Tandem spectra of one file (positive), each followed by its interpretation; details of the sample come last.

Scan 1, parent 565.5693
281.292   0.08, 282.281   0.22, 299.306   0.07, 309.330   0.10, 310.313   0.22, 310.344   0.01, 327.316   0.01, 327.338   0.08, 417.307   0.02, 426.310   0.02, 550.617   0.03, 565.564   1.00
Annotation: Ion formula probably C36H73N2O2+. The call may need more than this one scan. It comes off at 7.7 min.

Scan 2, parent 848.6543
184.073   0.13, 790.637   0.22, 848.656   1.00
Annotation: Ion formula probably C50H91NO7P+. A better scan would help confirm this. It comes off at 7.7 min.

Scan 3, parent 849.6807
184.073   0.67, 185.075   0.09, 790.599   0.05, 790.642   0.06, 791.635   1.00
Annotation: A weak lead: SM 43:2;O2, C48H95N2O6P, [M+Na]+. A better scan would help confirm this. Estimated probability 0.59. It comes off at 7.7 min.
Fragment ions: 791.635: C45H89N2NaO5P+

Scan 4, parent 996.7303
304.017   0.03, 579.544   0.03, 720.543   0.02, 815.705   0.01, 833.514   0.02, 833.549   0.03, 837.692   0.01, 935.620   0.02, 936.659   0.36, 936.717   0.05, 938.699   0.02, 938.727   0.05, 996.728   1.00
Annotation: Ion formula probably C54H103NNaO13+. This ion alone may not settle the call. It comes off at 8.2 min.

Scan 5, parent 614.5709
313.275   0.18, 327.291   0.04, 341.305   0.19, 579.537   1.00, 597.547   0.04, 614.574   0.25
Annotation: Composition C37H76NO5+; not identified further. It comes off at 8.4 min.

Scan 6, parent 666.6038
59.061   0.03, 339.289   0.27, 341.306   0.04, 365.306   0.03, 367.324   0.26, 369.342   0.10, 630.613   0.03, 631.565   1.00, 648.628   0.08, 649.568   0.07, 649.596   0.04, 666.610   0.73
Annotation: Precursor loses H2O + NH3 to 631.565. Candidate ion formulas, none certain: C41H80NO5+ (44% of fragment height). If right, neutral C41H76O5, [M+NH4]+. Under C41H80NO5+: assigned ions: 631.565 C41H75O4+, 341.306 C21H41O3+, 339.289 C21H39O3+. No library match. It comes off at 8.5 min.

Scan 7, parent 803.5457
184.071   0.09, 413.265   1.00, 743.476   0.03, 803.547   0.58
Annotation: Ion formula probably C48H76NaO8+. Likely class: Steroids and steroid derivatives. Estimated probability 0.83. It comes off at 8.5 min.

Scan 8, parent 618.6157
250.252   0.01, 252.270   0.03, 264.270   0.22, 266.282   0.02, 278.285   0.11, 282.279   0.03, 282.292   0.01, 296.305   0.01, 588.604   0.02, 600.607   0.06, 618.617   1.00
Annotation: Ion formula probably C41H80NO2+. A better scan would help confirm this. It comes off at 8.6 min.

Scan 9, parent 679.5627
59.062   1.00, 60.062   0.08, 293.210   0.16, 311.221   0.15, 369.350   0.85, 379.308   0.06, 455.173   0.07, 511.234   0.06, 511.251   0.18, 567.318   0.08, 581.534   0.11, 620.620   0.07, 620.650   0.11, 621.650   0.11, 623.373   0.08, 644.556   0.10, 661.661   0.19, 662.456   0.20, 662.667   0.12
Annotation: Ion formula probably C45H75O4+. A better scan would help confirm this. It comes off at 8.8 min.

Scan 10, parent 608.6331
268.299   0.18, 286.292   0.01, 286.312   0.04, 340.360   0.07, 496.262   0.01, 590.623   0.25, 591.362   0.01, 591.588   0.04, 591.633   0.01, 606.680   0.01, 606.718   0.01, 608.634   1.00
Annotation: Candidate ion formulas, none certain: C40H82NO2+ (47% of fragment height). If right, neutral C40H81NO2, [M+H]+. Under C40H82NO2+: fragment formulas: 590.623 C40H80NO+, 268.299 C18H38N+. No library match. It comes off at 8.9 min.

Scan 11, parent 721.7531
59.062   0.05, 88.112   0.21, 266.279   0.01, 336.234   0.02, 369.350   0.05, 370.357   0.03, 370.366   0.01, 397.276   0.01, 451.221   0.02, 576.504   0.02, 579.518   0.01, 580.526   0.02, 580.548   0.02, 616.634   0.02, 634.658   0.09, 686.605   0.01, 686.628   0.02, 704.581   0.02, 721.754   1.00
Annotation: By mass alone: 88.112 C5H14N+. Candidate ion formulas, none certain: C47H97N2O2+ (42% of fragment height). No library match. It comes off at 8.9 min.

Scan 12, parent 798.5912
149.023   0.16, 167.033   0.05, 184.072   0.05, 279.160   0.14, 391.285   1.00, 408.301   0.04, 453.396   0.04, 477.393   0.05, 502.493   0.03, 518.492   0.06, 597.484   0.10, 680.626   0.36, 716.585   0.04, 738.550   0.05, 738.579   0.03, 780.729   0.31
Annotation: Ion formula probably C48H80NO8+. This ion alone may not settle the call. Estimated probability 0.66. It comes off at 9.2 min.
Fragment ions: 597.484: C39H65O4+; 518.492: C34H64NO2+; 477.393: C30H53O4+; 391.285: C24H39O4+; 279.160: C16H23O4+; 167.033: C8H7O4+; 149.023: C8H5O3+

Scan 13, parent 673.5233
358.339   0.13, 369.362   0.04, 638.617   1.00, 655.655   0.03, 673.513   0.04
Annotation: Likely inorganic or metal-containing ion. A better scan would help confirm this. Estimated probability 0.76. It comes off at 9.2 min.

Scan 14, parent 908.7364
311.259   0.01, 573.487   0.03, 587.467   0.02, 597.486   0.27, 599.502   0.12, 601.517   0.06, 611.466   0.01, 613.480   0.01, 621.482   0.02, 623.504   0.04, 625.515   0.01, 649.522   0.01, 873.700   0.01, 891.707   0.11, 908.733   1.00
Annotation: C57H98NO7+; most likely C57H94O7 as [M+NH4]+. No structure assigned. Estimated probability 0.98. It comes off at 9.4 min.
Fragment ions: 908.733: precursor; 891.707: C57H95O7+; 625.515: C41H69O4+; 623.504: C41H67O4+; 621.482: C41H65O4+; 613.480: C39H65O5+; 601.517: C39H69O4+; 599.502: C39H67O4+; 597.486: C39H65O4+; 587.467: C37H63O5+; 573.487: C37H65O4+; 311.259: C19H35O3+

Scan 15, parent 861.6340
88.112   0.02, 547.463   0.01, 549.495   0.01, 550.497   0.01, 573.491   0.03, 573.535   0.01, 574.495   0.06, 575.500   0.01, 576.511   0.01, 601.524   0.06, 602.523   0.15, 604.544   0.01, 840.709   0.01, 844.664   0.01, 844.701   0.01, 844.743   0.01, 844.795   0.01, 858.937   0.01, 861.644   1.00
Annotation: Ion formula probably C53H90KO6+. It comes off at 9.5 min.
Fragment ions: 861.644: precursor; 602.523: C39H70O4+•; 574.495: C37H66O4+•; 547.463: C37H64K+

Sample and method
This injection: method: reversed-phase LC-MS QTOF positive mode; run type: pooled QC
Data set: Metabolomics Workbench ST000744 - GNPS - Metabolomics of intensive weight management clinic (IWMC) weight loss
